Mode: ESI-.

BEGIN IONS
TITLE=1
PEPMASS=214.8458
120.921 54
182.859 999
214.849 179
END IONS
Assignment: Reads as inorganic or metal-containing ion. This scan alone may not settle the call. The spectrum may be mixed. It comes off at 35.2 min. Energy setting: 21.5.

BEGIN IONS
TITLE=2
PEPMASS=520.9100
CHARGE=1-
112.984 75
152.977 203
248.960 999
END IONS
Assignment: Reads as inorganic or metal-containing ion. It comes off at 35.2 min. Energy setting: 21.5.

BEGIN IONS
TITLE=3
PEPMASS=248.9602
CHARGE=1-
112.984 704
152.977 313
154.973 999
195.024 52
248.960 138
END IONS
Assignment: Reads as inorganic or metal-containing ion. It comes off at 35.2 min. Energy setting: 21.5.

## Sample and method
Organism or sample type: Solanum lycopersicum
Acquired on: Thermo Q Exactive Plus Orbitrap
Sample: treatment: hypoxia (48 h waterlogging); material: roots; method: C30 reversed phase, negative mode; strain: Moneymaker; extract: isopropanol/chloroform/methanol lipid extraction; chromatography: Reversed phase; Thermo Accucore C30 (150 x 2.1mm,2.6um)
Data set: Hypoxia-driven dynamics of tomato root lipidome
